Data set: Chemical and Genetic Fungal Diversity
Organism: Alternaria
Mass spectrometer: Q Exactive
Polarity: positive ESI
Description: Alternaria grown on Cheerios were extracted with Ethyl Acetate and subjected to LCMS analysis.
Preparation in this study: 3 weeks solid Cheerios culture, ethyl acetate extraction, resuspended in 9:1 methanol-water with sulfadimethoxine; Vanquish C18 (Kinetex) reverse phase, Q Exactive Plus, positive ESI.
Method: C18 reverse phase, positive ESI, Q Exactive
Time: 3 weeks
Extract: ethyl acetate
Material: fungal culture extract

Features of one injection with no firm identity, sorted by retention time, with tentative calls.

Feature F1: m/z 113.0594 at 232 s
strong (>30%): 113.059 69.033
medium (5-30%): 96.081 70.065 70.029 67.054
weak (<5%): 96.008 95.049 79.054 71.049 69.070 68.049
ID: By mass alone: 95.049 C6H7O+, 79.054 C6H7+, 70.029 C3H4NO+, 69.070 C5H9+, 69.033 C4H5O+, 68.049 C4H6N+, 67.054 C5H7+.

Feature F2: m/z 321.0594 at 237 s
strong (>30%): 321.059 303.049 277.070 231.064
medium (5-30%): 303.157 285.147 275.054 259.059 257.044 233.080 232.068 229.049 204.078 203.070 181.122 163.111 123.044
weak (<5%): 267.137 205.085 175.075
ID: [M+H]+ of C15H12O8; a weak lead is alternarian acid, COc1cc(O)c(C(=O)O)c(-c2c(C)cc(C(=O)O)oc2=O)c1 or something close to it.
Assigned peaks: 123.044: C7H7O2+ loss of C8H6O6; 175.075: C11H11O2+ loss of C4H2O6; 203.070: C12H11O3+ loss of C3H2O5; 205.085: C12H13O3+ loss of C3O5; 229.049: C13H9O4+ loss of C2H4O4; 231.064: C13H11O4+ loss of C2H2O4; 233.080: C13H13O4+ loss of C2O4; 257.044: C14H9O5+ loss of CH2O2 + H2O; 259.059: C14H11O5+ loss of CH2O3; 275.054: C14H11O6+ loss of CH2O2; 277.070: C14H13O6+ loss of CO2; 303.049: C15H11O7+ loss of H2O; 321.059: C15H13O8+ precursor
Possible structures for C15H12O8 [M+H]+ (probability): alternarian acid, COc1cc(O)c(C(=O)O)c(-c2c(C)cc(C(=O)O)oc2=O)c1: 10%; Alternatain B, COc1cc(O)c(C(=O)O)c(-c2cc(=O)oc(C(=O)O)c2C)c1: 5%; none of these: 85%

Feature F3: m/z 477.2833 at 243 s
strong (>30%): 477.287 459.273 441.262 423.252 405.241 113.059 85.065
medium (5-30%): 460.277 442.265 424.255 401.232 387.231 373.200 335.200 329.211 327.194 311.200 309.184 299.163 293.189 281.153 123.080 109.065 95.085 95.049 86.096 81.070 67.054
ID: Mass differences fit H2O to 459.273, 2 H2O to 441.262, 3 H2O to 423.252. By mass alone: 123.080 C8H11O+, 113.059 C6H9O2+, 109.065 C7H9O+, 95.085 C7H11+, 95.049 C6H7O+, 86.096 C5H12N+, 85.065 C5H9O+, 81.070 C6H9+, 67.054 C5H7+.

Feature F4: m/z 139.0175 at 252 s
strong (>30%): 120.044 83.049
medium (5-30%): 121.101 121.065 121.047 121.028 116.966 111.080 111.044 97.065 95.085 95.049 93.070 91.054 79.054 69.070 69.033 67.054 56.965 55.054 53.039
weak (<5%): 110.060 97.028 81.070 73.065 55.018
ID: Probably not a sample metabolite as such: calcium adduct ion, CaC4H7N2O+. This scan alone may not settle the call.

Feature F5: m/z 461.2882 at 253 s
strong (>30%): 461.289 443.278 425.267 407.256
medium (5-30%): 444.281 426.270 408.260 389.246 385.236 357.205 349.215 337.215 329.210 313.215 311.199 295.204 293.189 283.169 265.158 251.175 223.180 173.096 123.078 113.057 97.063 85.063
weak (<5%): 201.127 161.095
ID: Likely formula C27H40O6 ([M+H]+, ion C27H41O6+). Class: Steroids and steroid derivatives.
Assigned peaks: 161.095: C11H13O+; 173.096: C12H13O+; 201.127: C14H17O+; 283.169: C19H23O2+ loss of C8H18O4; 295.204: C21H27O+ loss of C6H14O5; 311.199: C21H27O2+ loss of C6H14O4; 313.215: C21H29O2+ loss of C6H12O4; 329.210: C21H29O3+ loss of C6H12O3; 349.215: C24H29O2+ loss of C3H12O4; 357.205: C22H29O4+ loss of C5H12O2; 385.236: C24H33O4+ loss of C3H8O2; 389.246: C27H33O2+ loss of H8O4; 407.256: C27H35O3+ loss of 3 H2O; 425.267: C27H37O4+ loss of 2 H2O; 443.278: C27H39O5+ loss of H2O; 461.289: C27H41O6+ precursor

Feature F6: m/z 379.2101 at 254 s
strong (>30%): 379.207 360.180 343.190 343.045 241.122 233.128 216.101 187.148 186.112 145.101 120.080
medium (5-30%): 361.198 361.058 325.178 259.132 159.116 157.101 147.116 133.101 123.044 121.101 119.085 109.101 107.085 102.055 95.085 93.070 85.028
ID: Mass differences fit 2 H2O to 343.190, 3 H2O to 325.178. By mass alone: 159.116 C12H15+, 157.101 C12H13+, 147.116 C11H15+, 145.101 C11H13+, 133.101 C10H13+, 123.044 C7H7O2+, 120.080 C8H10N+, 119.085 C9H11+, 109.101 C8H13+, 107.085 C8H11+, 102.055 C4H8NO2+, 95.085 C7H11+, 93.070 C7H9+, 85.028 C4H5O2+. Commonly read as 120.080 (phenylalanine immonium), though other structures fit.

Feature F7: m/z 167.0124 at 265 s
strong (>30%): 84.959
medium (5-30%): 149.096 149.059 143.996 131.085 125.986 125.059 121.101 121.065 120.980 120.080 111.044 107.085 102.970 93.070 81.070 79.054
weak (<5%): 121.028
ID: Likely inorganic or metal-containing ion. This scan alone may not settle the call.

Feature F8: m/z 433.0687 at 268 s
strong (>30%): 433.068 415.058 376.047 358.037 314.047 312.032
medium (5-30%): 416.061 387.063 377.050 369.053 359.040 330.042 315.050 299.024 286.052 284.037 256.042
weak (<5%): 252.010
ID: Probably not a sample metabolite as such: iron adduct ion, FeC18H21N2O7+.
